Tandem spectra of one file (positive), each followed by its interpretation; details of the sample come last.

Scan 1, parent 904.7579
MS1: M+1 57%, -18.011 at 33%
79.0547/101 = C6H7+
81.0703/425 = C6H9+
83.0859/155 = C6H11+
85.1016/94 = C6H13+
93.0702/189 = C7H9+
95.0859/459 = C7H11+
97.1014/119 = C7H13+
105.0700/100 = C8H9+
107.0856/126 = C8H11+
109.1013/294 = C8H13+
119.0855/95 = C9H11+
121.1012/186 = C9H13+
123.1169/174 = C9H15+
133.1009/103 = C10H13+
135.1168/145 = C10H15+
137.1322/91 = C10H17+
147.1167/129 = C11H15+
149.1322/154 = C11H17+
161.1322/145 = C12H17+
163.1476/117 = C12H19+
239.2363/96 = C16H31O+
243.2102/145 = C18H27+
261.2208/257 = C18H29O+
263.2360/102
277.2157/294 = C18H29O2+
293.2104/137 = C18H29O3+
313.2733/188 = C19H37O3+
337.2725/107
573.4860/225
575.5023/999 = C37H67O4+
577.5214/103 = C37H69O4+
589.4810/195
597.4868/354
613.4823/281
631.4841/103 = C38H65NO6+•
853.7261/152
Identity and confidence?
Tentative composition C55H102NO8+. Elutes at 14.0 min. CE 25.

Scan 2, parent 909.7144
207.0988/38
335.2181/36
501.3528/51
525.3532/81
575.5024/35
597.4839/59 = C37H66NaO4+
629.4648/26
653.4741/46 = C39H66NaO6+
656.4991/26
669.4982/28
740.5957/21
769.5923/45
780.5983/28
781.5937/999 = C47H82NaO7+ (C8H16O lost)
821.6265/58 = C50H86NaO7+ (C5H12O lost)
891.7013/107
909.7098/452 = C55H98NaO8+ (precursor)
Which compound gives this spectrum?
Tentative composition C55H98NaO8+. Elutes at 14.0 min. CE 25.

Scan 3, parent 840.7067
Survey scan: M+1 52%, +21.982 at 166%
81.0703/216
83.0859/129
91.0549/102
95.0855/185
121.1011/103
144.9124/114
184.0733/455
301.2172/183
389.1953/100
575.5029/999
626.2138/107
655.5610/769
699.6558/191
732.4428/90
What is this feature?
By mass alone: 121.1011 C9H13+, 95.0855 C7H11+, 91.0549 C7H7+, 83.0859 C6H11+, 81.0703 C6H9+. Elutes at 14.0 min. CE 25.

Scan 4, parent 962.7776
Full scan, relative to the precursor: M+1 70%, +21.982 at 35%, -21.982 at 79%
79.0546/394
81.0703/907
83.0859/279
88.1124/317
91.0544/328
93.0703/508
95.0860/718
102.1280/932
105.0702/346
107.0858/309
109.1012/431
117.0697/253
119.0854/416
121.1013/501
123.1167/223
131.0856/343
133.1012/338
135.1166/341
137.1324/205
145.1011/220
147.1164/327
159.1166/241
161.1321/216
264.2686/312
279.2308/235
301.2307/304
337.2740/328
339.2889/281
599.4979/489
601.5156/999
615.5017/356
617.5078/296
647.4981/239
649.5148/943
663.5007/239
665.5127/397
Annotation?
By mass alone: 161.1321 C12H17+, 159.1166 C12H15+, 147.1164 C11H15+, 145.1011 C11H13+, 137.1324 C10H17+, 135.1166 C10H15+, 133.1012 C10H13+, 131.0856 C10H11+, 123.1167 C9H15+, 121.1013 C9H13+, 119.0854 C9H11+, 117.0697 C9H9+, 109.1012 C8H13+, 107.0858 C8H11+, 105.0702 C8H9+, 102.1280 C6H16N+, 95.0860 C7H11+, 93.0703 C7H9+, 91.0544 C7H7+, 88.1124 C5H14N+, 83.0859 C6H11+, 81.0703 C6H9+, 79.0546 C6H7+. Commonly read as 91.0544 (benzyl or tropylium), though other structures fit. Elutes at 14.0 min. CE 25.

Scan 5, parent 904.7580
79.0545/184 = C6H7+
81.0703/616 = C6H9+
83.0859/314 = C6H11+
85.1015/180 = C6H13+
88.1125/355
93.0700/289 = C7H9+
95.0858/668 = C7H11+
97.1013/181 = C7H13+
107.0857/211 = C8H11+
109.1012/394 = C8H13+
119.0854/165 = C9H11+
121.1011/193 = C9H13+
123.1169/234 = C9H15+
133.1008/213 = C10H13+
135.1164/243 = C10H15+
149.1320/200 = C11H17+
261.2204/200
277.2151/197
293.2101/228
313.2716/300
339.2887/166 = C21H39O3+
341.3040/176
571.4703/179
573.4868/274 = C37H65O4+
575.5031/999 = C37H67O4+
577.5185/322 = C37H69O4+
589.4816/191 = C37H65O5+
597.4868/421
601.5170/347
603.5355/554 = C39H71O4+
604.5378/233
605.5511/439 = C39H73O4+
607.5693/246 = C39H75O4+
613.4863/243
627.5317/285
853.7171/172 = C54H95NO6+•
Best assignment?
Tentative composition C55H102NO8+. Likely class: Glycerolipids. The spectrum may be mixed. Elutes at 14.1 min. CE 25.

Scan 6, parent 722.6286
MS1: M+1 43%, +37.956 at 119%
81.0701/125 = C6H9+
83.0860/72 = C6H11+
85.0652/120 = C5H9O+
85.1016/48 = C6H13+
88.1124/117
89.0597/36
93.0701/32
95.0859/177 = C7H11+
97.1014/61 = C7H13+
102.1277/68
109.1015/101 = C8H13+
112.0489/25
113.0962/39
121.1013/52 = C9H13+
123.1169/77 = C9H15+
135.1168/44 = C10H15+
137.1321/46 = C10H17+
151.1482/48 = C11H19+
159.1016/30
161.1327/27
231.2913/29
237.7587/30
245.2259/56 = C18H29+
263.2366/106 = C18H31O+
265.2519/38
267.2679/50 = C18H35O+
340.2946/40
341.3033/43
421.3300/999
423.3461/552 = C26H47O4+
425.3617/881 = C26H49O4+
449.3625/218 = C28H49O4+
575.5042/151 = C37H67O4+ (C7H17NO2 lost)
603.5336/988 = C39H71O4+ (C5H13NO2 lost)
630.9373/26
687.6170/59
Annotation?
Composition C44H84NO6+; not identified further. Likely class: Glycerolipids. This scan alone may not settle the call. Elutes at 14.1 min. CE 25.

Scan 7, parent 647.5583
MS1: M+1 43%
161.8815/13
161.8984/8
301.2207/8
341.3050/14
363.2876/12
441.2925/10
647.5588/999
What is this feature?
Tentative composition C39H76NaO5+. Elutes at 14.1 min. CE 25.

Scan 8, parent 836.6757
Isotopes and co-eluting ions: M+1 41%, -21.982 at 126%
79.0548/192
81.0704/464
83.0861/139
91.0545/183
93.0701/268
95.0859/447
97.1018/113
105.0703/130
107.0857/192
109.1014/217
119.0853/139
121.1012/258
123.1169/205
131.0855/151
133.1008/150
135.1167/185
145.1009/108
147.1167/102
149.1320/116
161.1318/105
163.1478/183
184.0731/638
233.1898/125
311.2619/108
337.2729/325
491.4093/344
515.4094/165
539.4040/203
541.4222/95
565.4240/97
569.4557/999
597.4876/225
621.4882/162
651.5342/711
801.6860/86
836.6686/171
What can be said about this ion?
By mass alone: 163.1478 C12H19+, 149.1320 C11H17+, 147.1167 C11H15+, 145.1009 C11H13+, 135.1167 C10H15+, 133.1008 C10H13+, 131.0855 C10H11+, 123.1169 C9H15+, 121.1012 C9H13+, 119.0853 C9H11+, 109.1014 C8H13+, 107.0857 C8H11+, 105.0703 C8H9+, 97.1018 C7H13+, 95.0859 C7H11+, 93.0701 C7H9+, 91.0545 C7H7+, 83.0861 C6H11+, 81.0704 C6H9+, 79.0548 C6H7+. Commonly read as 91.0545 (benzyl or tropylium), though other structures fit. Elutes at 14.1 min. CE 25.

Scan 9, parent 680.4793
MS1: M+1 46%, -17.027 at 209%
81.0708/45 = C6H9+
83.0859/45 = C6H11+
97.1015/52 = C7H13+
229.7472/48
234.7443/47
235.0081/40
264.2691/86 = C18H34N+
266.2842/53 = C18H36N+
297.2609/163
314.2871/314
315.2709/69
439.2039/75 = C26H32O4P+
495.2643/814
551.3276/999 = C34H48O4P+ (C8H19N lost)
607.3922/808 = C38H56O4P+ (C4H11N lost)
611.0101/42
662.6264/460
663.4537/535 = C42H64O4P+ (NH3 lost)
What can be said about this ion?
Likely Tris(2,4-di-tert-butylphenyl)phosphate, CC(C)(C)c1ccc(OP(=O)(Oc2ccc(C(C)(C)C)cc2C(C)(C)C)Oc2ccc(C(C)(C)C)cc2C(C)(C)C)c(C(C)(C)C)c1 or a close isomer (C42H63O4P, [M+NH4]+). Likely class: Organic phosphoric acids and derivatives. Elutes at 14.1 min. CE 25.
Chance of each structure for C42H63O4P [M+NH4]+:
- Tris(2,4-di-tert-butylphenyl)phosphate, CC(C)(C)c1ccc(OP(=O)(Oc2ccc(C(C)(C)C)cc2C(C)(C)C)Oc2ccc(C(C)(C)C)cc2C(C)(C)C)c(C(C)(C)C)c1 (0.34)
- tris(3,5-ditert-butylphenyl) phosphate, CC(C)(C)c1cc(OP(=O)(Oc2cc(C(C)(C)C)cc(C(C)(C)C)c2)Oc2cc(C(C)(C)C)cc(C(C)(C)C)c2)cc(C(C)(C)C)c1 (0.04)
- other (0.62)

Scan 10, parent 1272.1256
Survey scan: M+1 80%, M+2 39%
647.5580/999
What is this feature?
Tentative composition C78H152NaO10+. Some main peaks are unassigned, so the spectrum may be mixed. Elutes at 14.1 min. CE 25.

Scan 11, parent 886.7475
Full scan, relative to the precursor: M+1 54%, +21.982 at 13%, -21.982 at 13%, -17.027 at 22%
79.0549/149 = C6H7+
81.0703/439 = C6H9+
83.0861/183 = C6H11+
91.0546/122 = C7H7+
93.0702/258 = C7H9+
95.0859/431 = C7H11+
97.1016/104 = C7H13+
99.0808/161 = C6H11O+
105.0702/120 = C8H9+
107.0859/193 = C8H11+
109.1012/249 = C8H13+
119.0856/135 = C9H11+
121.1014/290 = C9H13+
123.1172/157 = C9H15+
133.1012/143 = C10H13+
135.1169/252 = C10H15+
137.1326/100 = C10H17+
147.1165/170 = C11H15+
149.1322/163 = C11H17+
161.1317/131
163.1475/152 = C12H19+
179.1428/441 = C12H19O+
263.2370/106 = C18H31O+
277.2159/547 = C18H29O2+
279.2314/176 = C18H31O2+
337.2731/207 = C21H37O3+
541.4259/141 = C35H57O4+
571.4731/106 = C37H63O4+
573.4866/793 = C37H65O4+
575.5021/733 = C37H67O4+
589.4825/999 = C37H65O5+
599.5004/148
601.5190/521 = C39H69O4+
613.4821/698 = C39H65O5+
615.4982/407 = C39H67O5+
647.5043/149
Identity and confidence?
Tentative composition C55H100NO7+. Elutes at 14.1 min. CE 25.

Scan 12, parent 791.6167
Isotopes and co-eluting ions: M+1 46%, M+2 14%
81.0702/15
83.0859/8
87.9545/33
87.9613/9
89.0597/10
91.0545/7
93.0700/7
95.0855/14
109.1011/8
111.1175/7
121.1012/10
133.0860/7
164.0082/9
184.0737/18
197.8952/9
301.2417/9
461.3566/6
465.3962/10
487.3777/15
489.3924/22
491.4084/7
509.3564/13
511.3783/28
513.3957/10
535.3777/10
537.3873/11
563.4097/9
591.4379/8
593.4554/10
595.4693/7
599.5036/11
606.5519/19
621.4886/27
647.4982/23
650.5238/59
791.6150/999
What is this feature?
By mass alone: 121.1012 C9H13+, 111.1175 C8H15+, 109.1011 C8H13+, 95.0855 C7H11+, 93.0700 C7H9+, 91.0545 C7H7+, 89.0597 C4H9O2+, 83.0859 C6H11+, 81.0702 C6H9+. Commonly read as 89.0597 (polyethylene glycol unit), though other structures fit. Elutes at 14.2 min. CE 25.

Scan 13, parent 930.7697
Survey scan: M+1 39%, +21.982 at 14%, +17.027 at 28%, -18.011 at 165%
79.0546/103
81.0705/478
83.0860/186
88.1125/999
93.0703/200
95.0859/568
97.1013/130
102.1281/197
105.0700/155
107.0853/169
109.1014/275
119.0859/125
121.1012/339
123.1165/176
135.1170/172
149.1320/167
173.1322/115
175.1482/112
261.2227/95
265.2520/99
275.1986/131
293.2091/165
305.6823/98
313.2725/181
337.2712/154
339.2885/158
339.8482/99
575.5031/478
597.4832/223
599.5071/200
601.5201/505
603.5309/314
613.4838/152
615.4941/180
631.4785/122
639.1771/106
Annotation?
Tentative composition C57H102NO8+. The selected precursor is its M+2 isotope peak. Elutes at 14.2 min. CE 25.

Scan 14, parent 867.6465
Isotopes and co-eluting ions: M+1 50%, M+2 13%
81.0700/18 = C6H9+
83.0859/7 = C6H11+
91.0545/7 = C7H7+
93.0698/14 = C7H9+
95.0856/14 = C7H11+
107.0857/6 = C8H11+
109.1007/8 = C8H13+
121.1012/10 = C9H13+
123.1167/8 = C9H15+
133.1003/7
163.1483/8 = C12H19+
216.9002/8
275.2008/8 = C18H27O2+
293.2083/8 = C16H30NaO3+
301.2363/10
337.2756/10 = C21H37O3+
351.2297/11 = C22H32NaO2+
517.4228/20 = C31H58NaO4+
531.4334/7
539.4050/41
563.4059/6 = C35H56NaO4+
565.4200/16
587.3954/36
589.4175/22
591.4323/11
595.4694/7 = C37H64NaO4+
597.4891/7
611.4659/34
617.4494/16
619.4703/8 = C39H64NaO4+
643.4709/13
645.4860/6 = C41H66NaO4+
647.5047/9
667.4667/9
669.4833/34
867.6525/999 = C55H88NaO6+ (precursor)
Best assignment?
Tentative composition C55H88NaO6+. This scan alone may not settle the call. Elutes at 14.2 min. CE 25.

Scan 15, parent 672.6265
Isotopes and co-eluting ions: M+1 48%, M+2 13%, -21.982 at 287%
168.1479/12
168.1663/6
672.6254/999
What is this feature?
Composition C42H83NNaO3+; not identified further. This ion alone may not settle the call. Elutes at 14.2 min. CE 25.

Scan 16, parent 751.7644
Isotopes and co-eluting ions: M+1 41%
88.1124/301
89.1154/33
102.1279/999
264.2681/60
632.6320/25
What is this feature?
By mass alone: 102.1279 C6H16N+, 88.1124 C5H14N+. Ranked ion formulas (unconfirmed): C48H99N2O3+ 0.45. Elutes at 14.2 min. CE 25.

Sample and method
Species: Mus musculus
Acquired on: Thermo Q Exactive Plus Orbitrap
Method: positive mode, reversed phase C18
Material: liver
Genotype: wild type
Treatment: 24 h fasting, no NAC
Sample: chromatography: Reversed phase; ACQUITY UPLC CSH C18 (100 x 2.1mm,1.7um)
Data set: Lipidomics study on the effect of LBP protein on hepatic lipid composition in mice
